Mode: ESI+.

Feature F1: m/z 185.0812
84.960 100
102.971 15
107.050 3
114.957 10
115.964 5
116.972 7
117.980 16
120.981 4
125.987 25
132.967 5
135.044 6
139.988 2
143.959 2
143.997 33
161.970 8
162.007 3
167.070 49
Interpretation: Ion formula probably C9H13O4+. This spectrum alone may not be enough to confirm it. Much of the strong signal is not assigned to this ion. Retention time: 3.6 min.

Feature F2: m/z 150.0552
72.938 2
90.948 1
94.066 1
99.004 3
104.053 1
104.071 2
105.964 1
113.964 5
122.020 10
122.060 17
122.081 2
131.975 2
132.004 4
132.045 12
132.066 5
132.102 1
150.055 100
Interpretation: Ion formula C8H8NO2+; adduct and structure open. Retention time: 3.7 min.

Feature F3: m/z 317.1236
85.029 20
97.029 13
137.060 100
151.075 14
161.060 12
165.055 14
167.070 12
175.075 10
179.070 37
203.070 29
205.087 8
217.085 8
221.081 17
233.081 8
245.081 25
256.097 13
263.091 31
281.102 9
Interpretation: [M+H]+ of C14H20O8; a weak lead is Hydroxytyrosol 1-O-glucoside, OCC1OC(OCCc2ccc(O)c(O)c2)C(O)C(O)C1O or something close to it. Retention time: 2.9 min.
Peak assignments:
- 85.029: C4H5O2+
- 97.029: C5H5O2+
- 137.060: C8H9O2+
- 151.075: C9H11O2+
- 161.060: C10H9O2+
- 165.055: C9H9O3+
- 167.070: C9H11O3+
- 175.075: C11H11O2+
- 179.070: C10H11O3+
- 203.070: C12H11O3+
- 205.087: C12H13O3+
- 221.081: C12H13O4+ (C2H8O4 lost)
- 233.081: C13H13O4+ (CH8O4 lost)
- 245.081: C14H13O4+ (H8O4 lost)
- 263.091: C14H15O5+ (3 H2O lost)
- 281.102: C14H17O6+ (2 H2O lost)

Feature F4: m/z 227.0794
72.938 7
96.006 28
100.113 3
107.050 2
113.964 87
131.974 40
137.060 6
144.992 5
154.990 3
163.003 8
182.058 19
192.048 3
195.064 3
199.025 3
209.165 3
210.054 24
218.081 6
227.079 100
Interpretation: Ion formula C11H12N2NaO2+; adduct and structure open. Retention time: 3.8 min.

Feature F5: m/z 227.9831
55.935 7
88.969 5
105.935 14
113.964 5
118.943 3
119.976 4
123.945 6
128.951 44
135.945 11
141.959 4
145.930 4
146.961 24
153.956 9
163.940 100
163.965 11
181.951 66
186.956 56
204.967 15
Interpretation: Reads as inorganic or metal-containing ion. Retention time: 3.2 min.

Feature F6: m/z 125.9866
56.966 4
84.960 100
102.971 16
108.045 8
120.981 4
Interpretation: Probably not a sample metabolite as such: calcium adduct ion, CaC3H4NO2+. Retention time: 3.1 min.

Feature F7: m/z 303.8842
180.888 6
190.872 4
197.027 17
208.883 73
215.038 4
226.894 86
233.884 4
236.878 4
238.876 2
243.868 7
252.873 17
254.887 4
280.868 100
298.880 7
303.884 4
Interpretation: Reads as inorganic or metal-containing ion. Retention time: 3.3 min.

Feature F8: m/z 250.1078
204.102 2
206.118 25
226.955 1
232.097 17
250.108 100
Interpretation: C13H16NO4+; most likely C13H15NO4 as [M+H]+. No structure assigned. Retention time: 2.9 min.
Peak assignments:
- 204.102: C12H14NO2+ (CH2O2 lost)
- 206.118: C12H16NO2+ (CO2 lost)
- 232.097: C13H14NO3+ (H2O lost)
- 250.108: C13H16NO4+ precursor
Candidates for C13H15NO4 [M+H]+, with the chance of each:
- CCC1(O)C(=O)OCc2c1cc1n(c2=O)CCC1, p=0.26
- none of these, p=0.74

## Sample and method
Sample origin: Piper nigrum
MS platform: Q Exactive
Run details: material: leaf
Data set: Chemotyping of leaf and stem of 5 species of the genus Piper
Tags: piper
